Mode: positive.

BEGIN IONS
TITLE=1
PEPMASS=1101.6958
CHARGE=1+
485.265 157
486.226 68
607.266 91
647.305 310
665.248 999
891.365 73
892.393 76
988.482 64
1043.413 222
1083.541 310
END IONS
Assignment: [M+H]+ of C60H92N8O11; a weak lead is Aureobasidin A, CCC(C)C1NC(=O)C2CCCN2C(=O)C(Cc2ccccc2)N(C)C(=O)C(Cc2ccccc2)NC(=O)C(C(C)C)N(C)C(=O)C(C(C)CC)OC(=O)C(C(C)(C)O)N(C)C(=O)C(CC(C)C)NC(=O)C(C(C)C)N(C)C1=O or something close to it. A better scan would help confirm this. Confidence 0.52. tR 41.1 min. Energy setting: 35.
Ranked candidates for C60H92N8O11 [M+H]+: Aureobasidin A, CCC(C)C1NC(=O)C2CCCN2C(=O)C(Cc2ccccc2)N(C)C(=O)C(Cc2ccccc2)NC(=O)C(C(C)C)N(C)C(=O)C(C(C)CC)OC(=O)C(C(C)(C)O)N(C)C(=O)C(CC(C)C)NC(=O)C(C(C)C)N(C)C1=O, p=52%; CCC(C)C1OC(=O)C(C(C)(C)O)N(C)C(=O)C(CC(C)C)NC(=O)C(C(C)C)N(C)C(=O)C(CC(C)C)NC(=O)C2CCCN2C(=O)C(Cc2ccccc2)N(C)C(=O)C(Cc2ccccc2)NC(=O)C(C(C)C)N(C)C1=O, p=9%; CCC(C)C1N=C(O)C2CCCN2C(=O)C(C(O)c2ccccc2)N(C)C(=O)C(Cc2ccccc2)N=C(O)C(C(C)C)N(C)C(=O)C(C(C)CC)OC(=O)C(C(C)C)N(C)C(=O)C(CC(C)C)N=C(O)C(C(C)C)N(C)C1=O, p=5%; CCC(C)C1NC(=O)C2CCCN2C(=O)C(Cc2ccccc2)N(C)C(=O)C(Cc2ccccc2)NC(=O)C(C(C)C)N(C)C(=O)C(C(C)CC)OC(=O)C(C(O)CC)N(C)C(=O)C(CC(C)C)NC(=O)C(C(C)C)N(C)C1=O, p=4%; CCC(C)C1NC(=O)C2CCCN2C(=O)C(Cc2ccccc2)N(C)C(=O)C(Cc2ccccc2)NC(=O)C(C(C)C)N(C)C(=O)C(C(C)CC)OC(=O)C(C(C)CO)N(C)C(=O)C(CC(C)C)NC(=O)C(C(C)C)N(C)C1=O, p=3%; none of these, p=27%
Fragment ions: m/z 665.248 C33H37N4O11+

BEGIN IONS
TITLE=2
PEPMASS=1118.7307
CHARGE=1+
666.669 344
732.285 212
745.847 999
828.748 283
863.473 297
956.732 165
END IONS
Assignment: Tentative composition C60H96N9O11+. Another ion of the same compound would help confirm this. Much of the strong signal is not assigned to this ion. tR 41.1 min. Energy setting: 35.

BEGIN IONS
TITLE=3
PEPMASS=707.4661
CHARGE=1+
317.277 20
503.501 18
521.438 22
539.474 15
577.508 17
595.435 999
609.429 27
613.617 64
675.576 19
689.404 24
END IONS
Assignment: Tentatively the lipid PA 35:3 (C38H69O8P, [M+Na]+). Another ion of the same compound would help confirm this. Confidence 0.59. tR 41.1 min. Energy setting: 35.

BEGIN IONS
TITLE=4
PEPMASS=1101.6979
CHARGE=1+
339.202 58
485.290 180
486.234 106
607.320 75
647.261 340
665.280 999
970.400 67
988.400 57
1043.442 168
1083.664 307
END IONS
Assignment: [M+H]+ of C60H92N8O11; a weak lead is Aureobasidin A, CCC(C)C1NC(=O)C2CCCN2C(=O)C(Cc2ccccc2)N(C)C(=O)C(Cc2ccccc2)NC(=O)C(C(C)C)N(C)C(=O)C(C(C)CC)OC(=O)C(C(C)(C)O)N(C)C(=O)C(CC(C)C)NC(=O)C(C(C)C)N(C)C1=O or something close to it. A better scan would help confirm this. Confidence 0.52. tR 41.1 min. Energy setting: 35.
Ranked candidates for C60H92N8O11 [M+H]+: Aureobasidin A, CCC(C)C1NC(=O)C2CCCN2C(=O)C(Cc2ccccc2)N(C)C(=O)C(Cc2ccccc2)NC(=O)C(C(C)C)N(C)C(=O)C(C(C)CC)OC(=O)C(C(C)(C)O)N(C)C(=O)C(CC(C)C)NC(=O)C(C(C)C)N(C)C1=O, p=52%; CCC(C)C1OC(=O)C(C(C)(C)O)N(C)C(=O)C(CC(C)C)NC(=O)C(C(C)C)N(C)C(=O)C(CC(C)C)NC(=O)C2CCCN2C(=O)C(Cc2ccccc2)N(C)C(=O)C(Cc2ccccc2)NC(=O)C(C(C)C)N(C)C1=O, p=9%; CCC(C)C1N=C(O)C2CCCN2C(=O)C(C(O)c2ccccc2)N(C)C(=O)C(Cc2ccccc2)N=C(O)C(C(C)C)N(C)C(=O)C(C(C)CC)OC(=O)C(C(C)C)N(C)C(=O)C(CC(C)C)N=C(O)C(C(C)C)N(C)C1=O, p=5%; CCC(C)C1NC(=O)C2CCCN2C(=O)C(Cc2ccccc2)N(C)C(=O)C(Cc2ccccc2)NC(=O)C(C(C)C)N(C)C(=O)C(C(C)CC)OC(=O)C(C(O)CC)N(C)C(=O)C(CC(C)C)NC(=O)C(C(C)C)N(C)C1=O, p=4%; CCC(C)C1NC(=O)C2CCCN2C(=O)C(Cc2ccccc2)N(C)C(=O)C(Cc2ccccc2)NC(=O)C(C(C)C)N(C)C(=O)C(C(C)CC)OC(=O)C(C(C)CO)N(C)C(=O)C(CC(C)C)NC(=O)C(C(C)C)N(C)C1=O, p=3%; none of these, p=27%
Fragment ions: m/z 665.280 C34H41N4O10+

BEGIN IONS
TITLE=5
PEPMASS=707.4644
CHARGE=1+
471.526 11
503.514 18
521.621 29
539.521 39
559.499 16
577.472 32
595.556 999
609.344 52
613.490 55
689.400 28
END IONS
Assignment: Tentative composition C38H69NaO8P+. Another ion of the same compound would help confirm this. Much of the strong signal is not assigned to this ion. tR 41.2 min. Energy setting: 35.

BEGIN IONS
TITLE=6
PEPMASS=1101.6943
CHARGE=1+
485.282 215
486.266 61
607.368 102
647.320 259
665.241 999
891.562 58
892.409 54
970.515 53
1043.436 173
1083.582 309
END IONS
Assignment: [M+H]+ of C60H92N8O11; a weak lead is Aureobasidin A, CCC(C)C1NC(=O)C2CCCN2C(=O)C(Cc2ccccc2)N(C)C(=O)C(Cc2ccccc2)NC(=O)C(C(C)C)N(C)C(=O)C(C(C)CC)OC(=O)C(C(C)(C)O)N(C)C(=O)C(CC(C)C)NC(=O)C(C(C)C)N(C)C1=O or something close to it. A better scan would help confirm this. Confidence 0.52. tR 41.2 min. Energy setting: 35.
Ranked candidates for C60H92N8O11 [M+H]+: Aureobasidin A, CCC(C)C1NC(=O)C2CCCN2C(=O)C(Cc2ccccc2)N(C)C(=O)C(Cc2ccccc2)NC(=O)C(C(C)C)N(C)C(=O)C(C(C)CC)OC(=O)C(C(C)(C)O)N(C)C(=O)C(CC(C)C)NC(=O)C(C(C)C)N(C)C1=O, p=52%; CCC(C)C1OC(=O)C(C(C)(C)O)N(C)C(=O)C(CC(C)C)NC(=O)C(C(C)C)N(C)C(=O)C(CC(C)C)NC(=O)C2CCCN2C(=O)C(Cc2ccccc2)N(C)C(=O)C(Cc2ccccc2)NC(=O)C(C(C)C)N(C)C1=O, p=9%; CCC(C)C1N=C(O)C2CCCN2C(=O)C(C(O)c2ccccc2)N(C)C(=O)C(Cc2ccccc2)N=C(O)C(C(C)C)N(C)C(=O)C(C(C)CC)OC(=O)C(C(C)C)N(C)C(=O)C(CC(C)C)N=C(O)C(C(C)C)N(C)C1=O, p=5%; CCC(C)C1NC(=O)C2CCCN2C(=O)C(Cc2ccccc2)N(C)C(=O)C(Cc2ccccc2)NC(=O)C(C(C)C)N(C)C(=O)C(C(C)CC)OC(=O)C(C(O)CC)N(C)C(=O)C(CC(C)C)NC(=O)C(C(C)C)N(C)C1=O, p=4%; CCC(C)C1NC(=O)C2CCCN2C(=O)C(Cc2ccccc2)N(C)C(=O)C(Cc2ccccc2)NC(=O)C(C(C)C)N(C)C(=O)C(C(C)CC)OC(=O)C(C(C)CO)N(C)C(=O)C(CC(C)C)NC(=O)C(C(C)C)N(C)C1=O, p=3%; none of these, p=27%
Fragment ions: m/z 665.241 C33H37N4O11+

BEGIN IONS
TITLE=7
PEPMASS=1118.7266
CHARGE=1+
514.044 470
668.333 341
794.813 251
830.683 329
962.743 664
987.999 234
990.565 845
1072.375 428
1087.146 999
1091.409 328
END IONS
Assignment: Tentative composition C60H96N9O11+. Another ion of the same compound would help confirm this. tR 41.2 min. Energy setting: 35.

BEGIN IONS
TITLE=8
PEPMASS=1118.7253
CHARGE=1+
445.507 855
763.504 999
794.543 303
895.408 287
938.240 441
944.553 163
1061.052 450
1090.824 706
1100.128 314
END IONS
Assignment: Tentative composition C60H96N9O11+. Another ion of the same compound would help confirm this. Much of the strong signal is not assigned to this ion. tR 41.2 min. Energy setting: 35.

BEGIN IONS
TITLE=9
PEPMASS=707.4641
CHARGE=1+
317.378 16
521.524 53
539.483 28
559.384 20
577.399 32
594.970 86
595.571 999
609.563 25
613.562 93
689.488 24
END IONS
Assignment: Tentative composition C38H69NaO8P+. Another ion of the same compound would help confirm this. Much of the strong signal is not assigned to this ion. tR 41.2 min. Energy setting: 35.

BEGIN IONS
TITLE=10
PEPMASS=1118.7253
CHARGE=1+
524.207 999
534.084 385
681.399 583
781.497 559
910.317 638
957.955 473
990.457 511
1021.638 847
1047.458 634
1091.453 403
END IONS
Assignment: Tentative composition C60H96N9O11+. Another ion of the same compound would help confirm this. Much of the strong signal is not assigned to this ion. tR 41.2 min. Energy setting: 35.

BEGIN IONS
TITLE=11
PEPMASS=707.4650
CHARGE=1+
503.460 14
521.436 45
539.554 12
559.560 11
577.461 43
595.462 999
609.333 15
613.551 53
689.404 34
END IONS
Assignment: Tentatively the lipid PA 35:3 (C38H69O8P, [M+Na]+). Another ion of the same compound would help confirm this. Confidence 0.65. tR 41.2 min. Energy setting: 35.

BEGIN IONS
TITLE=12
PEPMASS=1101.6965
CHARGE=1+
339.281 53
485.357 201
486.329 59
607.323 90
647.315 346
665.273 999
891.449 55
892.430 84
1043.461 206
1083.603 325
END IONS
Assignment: [M+H]+ of C60H92N8O11; a weak lead is Aureobasidin A, CCC(C)C1NC(=O)C2CCCN2C(=O)C(Cc2ccccc2)N(C)C(=O)C(Cc2ccccc2)NC(=O)C(C(C)C)N(C)C(=O)C(C(C)CC)OC(=O)C(C(C)(C)O)N(C)C(=O)C(CC(C)C)NC(=O)C(C(C)C)N(C)C1=O or something close to it. A better scan would help confirm this. Confidence 0.52. tR 41.2 min. Energy setting: 35.
Ranked candidates for C60H92N8O11 [M+H]+: Aureobasidin A, CCC(C)C1NC(=O)C2CCCN2C(=O)C(Cc2ccccc2)N(C)C(=O)C(Cc2ccccc2)NC(=O)C(C(C)C)N(C)C(=O)C(C(C)CC)OC(=O)C(C(C)(C)O)N(C)C(=O)C(CC(C)C)NC(=O)C(C(C)C)N(C)C1=O, p=52%; CCC(C)C1OC(=O)C(C(C)(C)O)N(C)C(=O)C(CC(C)C)NC(=O)C(C(C)C)N(C)C(=O)C(CC(C)C)NC(=O)C2CCCN2C(=O)C(Cc2ccccc2)N(C)C(=O)C(Cc2ccccc2)NC(=O)C(C(C)C)N(C)C1=O, p=9%; CCC(C)C1N=C(O)C2CCCN2C(=O)C(C(O)c2ccccc2)N(C)C(=O)C(Cc2ccccc2)N=C(O)C(C(C)C)N(C)C(=O)C(C(C)CC)OC(=O)C(C(C)C)N(C)C(=O)C(CC(C)C)N=C(O)C(C(C)C)N(C)C1=O, p=5%; CCC(C)C1NC(=O)C2CCCN2C(=O)C(Cc2ccccc2)N(C)C(=O)C(Cc2ccccc2)NC(=O)C(C(C)C)N(C)C(=O)C(C(C)CC)OC(=O)C(C(O)CC)N(C)C(=O)C(CC(C)C)NC(=O)C(C(C)C)N(C)C1=O, p=4%; CCC(C)C1NC(=O)C2CCCN2C(=O)C(Cc2ccccc2)N(C)C(=O)C(Cc2ccccc2)NC(=O)C(C(C)C)N(C)C(=O)C(C(C)CC)OC(=O)C(C(C)CO)N(C)C(=O)C(CC(C)C)NC(=O)C(C(C)C)N(C)C1=O, p=3%; none of these, p=27%

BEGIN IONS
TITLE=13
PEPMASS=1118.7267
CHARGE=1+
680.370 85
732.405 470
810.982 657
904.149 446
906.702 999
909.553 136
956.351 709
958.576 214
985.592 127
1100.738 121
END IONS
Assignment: Tentative composition C60H96N9O11+. Another ion of the same compound would help confirm this. Confidence 0.67. tR 41.3 min. Energy setting: 35.

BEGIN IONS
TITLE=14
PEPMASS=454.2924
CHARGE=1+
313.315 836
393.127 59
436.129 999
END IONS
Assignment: Tentative composition C21H45NO7P+. A better scan would help confirm this. Much of the strong signal is not assigned to this ion. tR 41.3 min. Energy setting: 35.

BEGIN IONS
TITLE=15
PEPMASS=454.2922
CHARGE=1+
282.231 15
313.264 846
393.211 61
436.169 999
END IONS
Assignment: Tentative composition C21H45NO7P+. A better scan would help confirm this. Much of the strong signal is not assigned to this ion. tR 41.3 min. Energy setting: 35.

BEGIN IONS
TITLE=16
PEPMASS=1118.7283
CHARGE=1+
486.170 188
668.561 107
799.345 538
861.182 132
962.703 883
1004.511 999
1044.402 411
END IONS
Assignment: Tentative composition C60H96N9O11+. Another ion of the same compound would help confirm this. Much of the strong signal is not assigned to this ion. tR 41.3 min. Energy setting: 35.

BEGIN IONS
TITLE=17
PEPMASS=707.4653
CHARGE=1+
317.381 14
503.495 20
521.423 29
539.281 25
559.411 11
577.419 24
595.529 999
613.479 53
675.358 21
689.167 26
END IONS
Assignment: Tentative composition C38H69NaO8P+. Another ion of the same compound would help confirm this. Much of the strong signal is not assigned to this ion. tR 41.3 min. Energy setting: 35.

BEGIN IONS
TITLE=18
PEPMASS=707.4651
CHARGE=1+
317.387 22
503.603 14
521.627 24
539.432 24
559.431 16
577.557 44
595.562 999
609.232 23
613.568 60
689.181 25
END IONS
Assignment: Tentative composition C38H69NaO8P+. Another ion of the same compound would help confirm this. Much of the strong signal is not assigned to this ion. tR 41.3 min. Energy setting: 35.

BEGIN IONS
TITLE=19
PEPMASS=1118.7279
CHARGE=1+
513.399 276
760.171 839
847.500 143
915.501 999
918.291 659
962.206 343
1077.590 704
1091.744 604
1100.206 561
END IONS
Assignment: Tentative composition C60H96N9O11+. Another ion of the same compound would help confirm this. Much of the strong signal is not assigned to this ion. tR 41.3 min. Energy setting: 35.

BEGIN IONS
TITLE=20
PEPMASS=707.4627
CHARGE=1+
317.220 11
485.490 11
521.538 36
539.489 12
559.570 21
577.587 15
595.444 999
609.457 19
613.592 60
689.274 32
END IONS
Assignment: Tentatively the lipid PA 35:3 (C38H69O8P, [M+Na]+). Another ion of the same compound would help confirm this. Confidence 0.63. tR 41.4 min. Energy setting: 35.

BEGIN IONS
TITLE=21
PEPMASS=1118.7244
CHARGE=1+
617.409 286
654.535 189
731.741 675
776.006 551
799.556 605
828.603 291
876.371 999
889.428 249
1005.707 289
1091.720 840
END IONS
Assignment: Tentative composition C60H96N9O11+. Another ion of the same compound would help confirm this. tR 41.4 min. Energy setting: 35.

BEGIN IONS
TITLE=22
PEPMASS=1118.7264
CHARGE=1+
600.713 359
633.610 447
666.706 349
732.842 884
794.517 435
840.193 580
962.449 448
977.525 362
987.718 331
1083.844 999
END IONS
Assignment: Tentative composition C60H96N9O11+. Another ion of the same compound would help confirm this. Much of the strong signal is not assigned to this ion. tR 41.4 min. Energy setting: 35.

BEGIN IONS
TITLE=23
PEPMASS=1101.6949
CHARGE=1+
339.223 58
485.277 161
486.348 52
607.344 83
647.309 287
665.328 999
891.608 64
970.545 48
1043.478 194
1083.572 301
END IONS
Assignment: [M+H]+ of C60H92N8O11; a weak lead is Aureobasidin A, CCC(C)C1NC(=O)C2CCCN2C(=O)C(Cc2ccccc2)N(C)C(=O)C(Cc2ccccc2)NC(=O)C(C(C)C)N(C)C(=O)C(C(C)CC)OC(=O)C(C(C)(C)O)N(C)C(=O)C(CC(C)C)NC(=O)C(C(C)C)N(C)C1=O or something close to it. Confidence 0.56. tR 41.4 min. Energy setting: 35.
Ranked candidates for C60H92N8O11 [M+H]+: Aureobasidin A, CCC(C)C1NC(=O)C2CCCN2C(=O)C(Cc2ccccc2)N(C)C(=O)C(Cc2ccccc2)NC(=O)C(C(C)C)N(C)C(=O)C(C(C)CC)OC(=O)C(C(C)(C)O)N(C)C(=O)C(CC(C)C)NC(=O)C(C(C)C)N(C)C1=O, p=56%; none of these, p=44%

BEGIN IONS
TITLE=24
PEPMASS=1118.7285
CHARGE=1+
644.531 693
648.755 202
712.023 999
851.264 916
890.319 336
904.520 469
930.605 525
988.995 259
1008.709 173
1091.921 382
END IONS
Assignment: Tentative composition C60H96N9O11+. Another ion of the same compound would help confirm this. Much of the strong signal is not assigned to this ion. tR 41.4 min. Energy setting: 35.

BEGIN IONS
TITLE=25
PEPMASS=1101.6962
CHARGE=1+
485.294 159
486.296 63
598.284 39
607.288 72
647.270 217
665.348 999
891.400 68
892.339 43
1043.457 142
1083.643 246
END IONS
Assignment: [M+H]+ of C60H92N8O11; a weak lead is Aureobasidin A, CCC(C)C1NC(=O)C2CCCN2C(=O)C(Cc2ccccc2)N(C)C(=O)C(Cc2ccccc2)NC(=O)C(C(C)C)N(C)C(=O)C(C(C)CC)OC(=O)C(C(C)(C)O)N(C)C(=O)C(CC(C)C)NC(=O)C(C(C)C)N(C)C1=O or something close to it. Confidence 0.56. tR 41.4 min. Energy setting: 35.
Ranked candidates for C60H92N8O11 [M+H]+: Aureobasidin A, CCC(C)C1NC(=O)C2CCCN2C(=O)C(Cc2ccccc2)N(C)C(=O)C(Cc2ccccc2)NC(=O)C(C(C)C)N(C)C(=O)C(C(C)CC)OC(=O)C(C(C)(C)O)N(C)C(=O)C(CC(C)C)NC(=O)C(C(C)C)N(C)C1=O, p=56%; none of these, p=44%

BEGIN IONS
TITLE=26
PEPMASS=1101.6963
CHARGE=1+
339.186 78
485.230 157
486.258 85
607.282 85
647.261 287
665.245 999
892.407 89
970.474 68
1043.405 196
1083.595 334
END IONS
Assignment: [M+H]+ of C60H92N8O11; a weak lead is Aureobasidin A, CCC(C)C1NC(=O)C2CCCN2C(=O)C(Cc2ccccc2)N(C)C(=O)C(Cc2ccccc2)NC(=O)C(C(C)C)N(C)C(=O)C(C(C)CC)OC(=O)C(C(C)(C)O)N(C)C(=O)C(CC(C)C)NC(=O)C(C(C)C)N(C)C1=O or something close to it. Confidence 0.56. tR 41.5 min. Energy setting: 35.
Ranked candidates for C60H92N8O11 [M+H]+: Aureobasidin A, CCC(C)C1NC(=O)C2CCCN2C(=O)C(Cc2ccccc2)N(C)C(=O)C(Cc2ccccc2)NC(=O)C(C(C)C)N(C)C(=O)C(C(C)CC)OC(=O)C(C(C)(C)O)N(C)C(=O)C(CC(C)C)NC(=O)C(C(C)C)N(C)C1=O, p=56%; none of these, p=44%
Fragment ions: m/z 665.245 C33H37N4O11+

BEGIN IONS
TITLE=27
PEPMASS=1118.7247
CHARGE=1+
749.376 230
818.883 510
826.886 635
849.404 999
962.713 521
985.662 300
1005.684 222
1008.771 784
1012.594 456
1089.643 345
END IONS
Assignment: Tentative composition C60H96N9O11+. Another ion of the same compound would help confirm this. Much of the strong signal is not assigned to this ion. tR 41.5 min. Energy setting: 35.

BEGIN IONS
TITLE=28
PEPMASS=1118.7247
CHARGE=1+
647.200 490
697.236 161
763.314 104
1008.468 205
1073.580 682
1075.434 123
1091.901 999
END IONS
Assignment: Tentative composition C60H96N9O11+. Another ion of the same compound would help confirm this. Much of the strong signal is not assigned to this ion. tR 41.5 min. Energy setting: 35.

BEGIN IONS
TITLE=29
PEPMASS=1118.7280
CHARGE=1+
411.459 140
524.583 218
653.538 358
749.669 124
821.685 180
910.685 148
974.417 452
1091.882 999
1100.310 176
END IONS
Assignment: Tentative composition C60H96N9O11+. Another ion of the same compound would help confirm this. Much of the strong signal is not assigned to this ion. tR 41.5 min. Energy setting: 35.

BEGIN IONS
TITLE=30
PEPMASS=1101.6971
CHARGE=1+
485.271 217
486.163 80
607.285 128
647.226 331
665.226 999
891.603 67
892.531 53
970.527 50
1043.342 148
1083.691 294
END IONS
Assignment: [M+H]+ of C60H92N8O11; a weak lead is Aureobasidin A, CCC(C)C1NC(=O)C2CCCN2C(=O)C(Cc2ccccc2)N(C)C(=O)C(Cc2ccccc2)NC(=O)C(C(C)C)N(C)C(=O)C(C(C)CC)OC(=O)C(C(C)(C)O)N(C)C(=O)C(CC(C)C)NC(=O)C(C(C)C)N(C)C1=O or something close to it. A better scan would help confirm this. Confidence 0.52. tR 41.5 min. Energy setting: 35.
Ranked candidates for C60H92N8O11 [M+H]+: Aureobasidin A, CCC(C)C1NC(=O)C2CCCN2C(=O)C(Cc2ccccc2)N(C)C(=O)C(Cc2ccccc2)NC(=O)C(C(C)C)N(C)C(=O)C(C(C)CC)OC(=O)C(C(C)(C)O)N(C)C(=O)C(CC(C)C)NC(=O)C(C(C)C)N(C)C1=O, p=52%; CCC(C)C1OC(=O)C(C(C)(C)O)N(C)C(=O)C(CC(C)C)NC(=O)C(C(C)C)N(C)C(=O)C(CC(C)C)NC(=O)C2CCCN2C(=O)C(Cc2ccccc2)N(C)C(=O)C(Cc2ccccc2)NC(=O)C(C(C)C)N(C)C1=O, p=4%; none of these, p=44%
Fragment ions: m/z 1083.691 C60H91N8O10+

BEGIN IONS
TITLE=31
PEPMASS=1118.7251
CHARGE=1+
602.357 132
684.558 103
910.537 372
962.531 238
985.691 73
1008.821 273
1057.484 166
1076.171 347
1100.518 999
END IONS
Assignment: Tentative composition C60H96N9O11+. Another ion of the same compound would help confirm this. Much of the strong signal is not assigned to this ion. tR 41.6 min. Energy setting: 35.

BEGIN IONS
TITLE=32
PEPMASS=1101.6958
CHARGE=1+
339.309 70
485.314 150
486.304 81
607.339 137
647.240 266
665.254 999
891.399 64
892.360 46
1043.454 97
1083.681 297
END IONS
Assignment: [M+H]+ of C60H92N8O11; a weak lead is Aureobasidin A, CCC(C)C1NC(=O)C2CCCN2C(=O)C(Cc2ccccc2)N(C)C(=O)C(Cc2ccccc2)NC(=O)C(C(C)C)N(C)C(=O)C(C(C)CC)OC(=O)C(C(C)(C)O)N(C)C(=O)C(CC(C)C)NC(=O)C(C(C)C)N(C)C1=O or something close to it. A better scan would help confirm this. Confidence 0.52. tR 41.6 min. Energy setting: 35.
Ranked candidates for C60H92N8O11 [M+H]+: Aureobasidin A, CCC(C)C1NC(=O)C2CCCN2C(=O)C(Cc2ccccc2)N(C)C(=O)C(Cc2ccccc2)NC(=O)C(C(C)C)N(C)C(=O)C(C(C)CC)OC(=O)C(C(C)(C)O)N(C)C(=O)C(CC(C)C)NC(=O)C(C(C)C)N(C)C1=O, p=52%; CCC(C)C1OC(=O)C(C(C)(C)O)N(C)C(=O)C(CC(C)C)NC(=O)C(C(C)C)N(C)C(=O)C(CC(C)C)NC(=O)C2CCCN2C(=O)C(Cc2ccccc2)N(C)C(=O)C(Cc2ccccc2)NC(=O)C(C(C)C)N(C)C1=O, p=4%; none of these, p=44%
Fragment ions: m/z 339.309 C19H39N4O+; m/z 665.254 C32H37N6O10+; m/z 1083.681 C60H91N8O10+

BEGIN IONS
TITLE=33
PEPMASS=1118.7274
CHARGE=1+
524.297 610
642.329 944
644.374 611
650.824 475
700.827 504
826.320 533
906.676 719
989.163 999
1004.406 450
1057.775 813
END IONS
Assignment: Tentative composition C60H96N9O11+. Another ion of the same compound would help confirm this. Much of the strong signal is not assigned to this ion. tR 41.6 min. Energy setting: 35.

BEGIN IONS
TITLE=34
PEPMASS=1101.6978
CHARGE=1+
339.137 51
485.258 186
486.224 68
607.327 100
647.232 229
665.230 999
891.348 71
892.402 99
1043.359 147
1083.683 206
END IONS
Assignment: [M+H]+ of C60H92N8O11; a weak lead is Aureobasidin A, CCC(C)C1NC(=O)C2CCCN2C(=O)C(Cc2ccccc2)N(C)C(=O)C(Cc2ccccc2)NC(=O)C(C(C)C)N(C)C(=O)C(C(C)CC)OC(=O)C(C(C)(C)O)N(C)C(=O)C(CC(C)C)NC(=O)C(C(C)C)N(C)C1=O or something close to it. A better scan would help confirm this. Confidence 0.52. tR 41.6 min. Energy setting: 35.
Ranked candidates for C60H92N8O11 [M+H]+: Aureobasidin A, CCC(C)C1NC(=O)C2CCCN2C(=O)C(Cc2ccccc2)N(C)C(=O)C(Cc2ccccc2)NC(=O)C(C(C)C)N(C)C(=O)C(C(C)CC)OC(=O)C(C(C)(C)O)N(C)C(=O)C(CC(C)C)NC(=O)C(C(C)C)N(C)C1=O, p=52%; CCC(C)C1OC(=O)C(C(C)(C)O)N(C)C(=O)C(CC(C)C)NC(=O)C(C(C)C)N(C)C(=O)C(CC(C)C)NC(=O)C2CCCN2C(=O)C(Cc2ccccc2)N(C)C(=O)C(Cc2ccccc2)NC(=O)C(C(C)C)N(C)C1=O, p=4%; none of these, p=44%
Fragment ions: m/z 647.232 C33H35N4O10+; m/z 665.230 C30H33N8O10+; m/z 1083.683 C60H91N8O10+

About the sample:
Organism listed for the study: Brassica oleracea var. capitata
Instrument: LTQ-FT (Thermo Fisher Scientific)
Run details: tissue: leaf; cultivar: Satsuki Jouou; organism: Brassica oleracea var. capitata
Title: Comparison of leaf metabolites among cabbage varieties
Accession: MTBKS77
